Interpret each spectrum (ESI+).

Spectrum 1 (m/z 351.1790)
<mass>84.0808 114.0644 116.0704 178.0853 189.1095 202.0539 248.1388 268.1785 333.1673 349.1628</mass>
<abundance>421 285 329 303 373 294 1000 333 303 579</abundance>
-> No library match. Formula: undetermined. Neutral losses: H2O to 333.1673. Low-mass fragments fit 116.0704 C5H10NO2+, 84.0808 C5H10N+. Possible markers: 84.0808 (lysine or pipecolate immonium). Retention time: 171 s.

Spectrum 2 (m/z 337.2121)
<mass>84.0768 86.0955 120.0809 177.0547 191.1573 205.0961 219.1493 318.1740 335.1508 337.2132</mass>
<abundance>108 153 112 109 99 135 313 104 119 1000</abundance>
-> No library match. Formula: undetermined. Low-mass fragments fit 120.0809 C8H10N+. Possible markers: 120.0809 (phenylalanine immonium). Retention time: 179 s.

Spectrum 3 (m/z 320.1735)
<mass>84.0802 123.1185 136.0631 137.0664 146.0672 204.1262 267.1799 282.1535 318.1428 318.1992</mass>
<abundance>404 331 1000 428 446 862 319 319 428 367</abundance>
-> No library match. Formula: undetermined. Low-mass fragments fit 84.0802 C5H10N+. Possible markers: 84.0802 (lysine or pipecolate immonium). Retention time: 180 s.

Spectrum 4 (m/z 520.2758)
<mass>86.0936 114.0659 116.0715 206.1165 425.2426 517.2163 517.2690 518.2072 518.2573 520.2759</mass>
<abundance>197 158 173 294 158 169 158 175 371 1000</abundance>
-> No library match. Formula: undetermined. Low-mass fragments fit 114.0659 C4H8N3O+. Retention time: 181 s.

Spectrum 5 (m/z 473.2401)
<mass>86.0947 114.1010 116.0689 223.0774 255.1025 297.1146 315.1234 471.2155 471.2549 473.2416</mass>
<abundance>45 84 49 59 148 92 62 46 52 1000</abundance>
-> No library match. Formula: undetermined. Retention time: 183 s.

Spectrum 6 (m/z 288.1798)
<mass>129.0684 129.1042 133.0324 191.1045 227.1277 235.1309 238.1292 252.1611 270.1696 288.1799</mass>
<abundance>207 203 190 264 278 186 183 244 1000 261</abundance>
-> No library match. Ranked ion formulas (unconfirmed): C14H26NO5+ 0.14. Retention time: 187 s.

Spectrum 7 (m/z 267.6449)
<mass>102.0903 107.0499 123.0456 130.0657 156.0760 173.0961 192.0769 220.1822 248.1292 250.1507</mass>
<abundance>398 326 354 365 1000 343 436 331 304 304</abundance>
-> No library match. Formula: undetermined. Retention time: 193 s.

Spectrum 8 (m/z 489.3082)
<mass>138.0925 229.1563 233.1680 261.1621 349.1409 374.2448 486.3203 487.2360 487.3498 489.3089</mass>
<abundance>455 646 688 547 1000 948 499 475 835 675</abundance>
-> C26H41N4O5+; most likely C26H40N4O5 as [M+H]+. No structure assigned. Retention time: 226 s.

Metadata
Source: Mus musculus
Mass spectrometer: maXis
Preparation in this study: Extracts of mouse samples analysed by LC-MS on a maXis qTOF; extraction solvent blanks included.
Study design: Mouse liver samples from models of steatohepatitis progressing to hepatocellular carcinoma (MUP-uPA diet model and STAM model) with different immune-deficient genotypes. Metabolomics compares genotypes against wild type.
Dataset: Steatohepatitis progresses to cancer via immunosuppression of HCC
